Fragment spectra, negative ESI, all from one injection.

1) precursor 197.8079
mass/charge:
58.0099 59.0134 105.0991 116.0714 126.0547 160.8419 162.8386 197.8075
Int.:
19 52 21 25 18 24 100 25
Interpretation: Likely inorganic or metal-containing ion. A better scan would help confirm this. (p = 0.78). Eluted at 327 s. Energy setting: 35.

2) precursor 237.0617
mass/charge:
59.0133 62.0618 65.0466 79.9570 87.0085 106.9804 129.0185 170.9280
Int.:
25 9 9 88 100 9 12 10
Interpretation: Ion formula C8H13O8-; adduct and structure open. A better scan would help confirm this. (p = 0.97). Eluted at 327 s. Energy setting: 35.
Candidates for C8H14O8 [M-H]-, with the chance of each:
3-Deoxy-manno-oct-2-ulosonic acid, O=C(O)C1(O)CC(O)C(O)C(C(O)CO)O1: 0.28
O=C(O)C(=O)CC(O)C(O)C(O)C(O)CO: 0.23
something else: 0.49
Fragment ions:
129.0185 C5H5O4-
87.0085 C3H3O3-
59.0133 C2H3O2-

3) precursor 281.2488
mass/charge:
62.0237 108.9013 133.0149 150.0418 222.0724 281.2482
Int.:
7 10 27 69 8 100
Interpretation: Ion formula probably C18H33O2-. Eluted at 327 s. Energy setting: 35.

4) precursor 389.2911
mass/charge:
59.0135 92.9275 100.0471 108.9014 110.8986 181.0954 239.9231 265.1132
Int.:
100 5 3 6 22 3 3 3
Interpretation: Ion formula C21H41O6-; adduct and structure open. A better scan would help confirm this. (p = 0.94). Eluted at 329 s. Energy setting: 35.
Fragment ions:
59.0135 C2H3O2-

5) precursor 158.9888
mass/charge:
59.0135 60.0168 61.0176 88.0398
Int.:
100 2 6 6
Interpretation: Unknown. The spectrum may be mixed. Eluted at 329 s. Energy setting: 35.

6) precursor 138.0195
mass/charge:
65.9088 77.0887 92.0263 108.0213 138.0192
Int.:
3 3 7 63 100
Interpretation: Ion C6H4NO3-, likely [M-H]- of C6H5NO3; structure open. Eluted at 330 s. Energy setting: 35.

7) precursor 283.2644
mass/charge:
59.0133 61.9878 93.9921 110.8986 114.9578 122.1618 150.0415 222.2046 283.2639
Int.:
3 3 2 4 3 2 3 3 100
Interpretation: Ion formula probably C18H35O2-. Eluted at 330 s. Energy setting: 35.

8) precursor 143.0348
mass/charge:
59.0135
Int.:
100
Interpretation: Ion C6H7O4-, likely [M-H]- of C6H8O4; structure open. (p = 0.74) The spectrum may be mixed. Eluted at 330 s. Energy setting: 35.
Candidates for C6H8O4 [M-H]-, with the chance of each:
2-(acetyloxymethyl)prop-2-enoic acid, C=C(COC(C)=O)C(=O)O: 0.05
1,4-dihydroxybut-2-ynyl acetate, CC(=O)OC(O)C#CCO: 0.05
something else: 0.90
Fragment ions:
59.0135 C2H3O2- (loss of C4H4O2)

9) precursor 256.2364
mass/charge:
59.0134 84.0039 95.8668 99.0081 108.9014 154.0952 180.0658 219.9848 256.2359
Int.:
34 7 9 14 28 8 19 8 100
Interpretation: Ion formula C16H31O2-; adduct and structure open. The selected precursor is its M+1 isotope peak. Eluted at 331 s. Energy setting: 35.

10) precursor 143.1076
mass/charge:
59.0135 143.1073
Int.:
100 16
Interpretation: Ion C8H15O2-, likely [M-H]- of C8H16O2; structure open. (p = 0.79). Eluted at 334 s. Energy setting: 35.
Candidates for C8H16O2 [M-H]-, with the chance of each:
Hexyl acetate, CCCCCCOC(C)=O: 0.09
octanoate, CCCCCCCC(=O)O: 0.09
something else: 0.82
Fragment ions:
143.1073 C8H15O2- (precursor)
59.0135 C2H3O2- (loss of C6H12)

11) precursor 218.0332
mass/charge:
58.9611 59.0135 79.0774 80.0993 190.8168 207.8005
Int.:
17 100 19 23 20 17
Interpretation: Unknown. Eluted at 334 s. Energy setting: 35.

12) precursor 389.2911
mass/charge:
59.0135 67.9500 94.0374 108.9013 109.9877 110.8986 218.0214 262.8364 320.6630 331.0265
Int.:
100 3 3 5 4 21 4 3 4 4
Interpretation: Ion formula C21H41O6-; adduct and structure open. A better scan would help confirm this. (p = 0.95). Eluted at 335 s. Energy setting: 35.
Fragment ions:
59.0135 C2H3O2-

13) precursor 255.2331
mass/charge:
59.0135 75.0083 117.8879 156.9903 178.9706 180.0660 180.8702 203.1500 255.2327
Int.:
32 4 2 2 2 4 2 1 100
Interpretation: Ion formula probably C16H31O2-. (p = 0.86). Eluted at 335 s. Energy setting: 35.
Candidates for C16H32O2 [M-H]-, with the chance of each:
tetradecan-2-yl acetate, CCCCCCCCCCCCC(C)OC(C)=O: 0.10
Tetradecyl acetate, CCCCCCCCCCCCCCOC(C)=O: 0.07
tetradecan-6-yl acetate, CCCCCCCCC(CCCCC)OC(C)=O: 0.04
tetradecan-7-yl acetate, CCCCCCCC(CCCCCC)OC(C)=O: 0.04
something else: 0.75
Fragment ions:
255.2327 C16H31O2- (precursor)
59.0135 C2H3O2-

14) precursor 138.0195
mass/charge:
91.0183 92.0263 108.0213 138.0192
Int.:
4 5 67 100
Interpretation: Ion C6H4NO3-, likely [M-H]- of C6H5NO3; structure open. Eluted at 335 s. Energy setting: 35.

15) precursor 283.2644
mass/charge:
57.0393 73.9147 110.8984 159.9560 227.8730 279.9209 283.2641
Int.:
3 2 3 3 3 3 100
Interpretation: Ion formula probably C18H35O2-. Eluted at 335 s. Energy setting: 35.

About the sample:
Sample origin: Vibrio cholerae
Instrument: Thermo Fusion Orbitrap
Sample: method: hilic neg; material: bacterial cells; strain: N16961 background; factor: mutanat; sample source: Bacterial origin
Data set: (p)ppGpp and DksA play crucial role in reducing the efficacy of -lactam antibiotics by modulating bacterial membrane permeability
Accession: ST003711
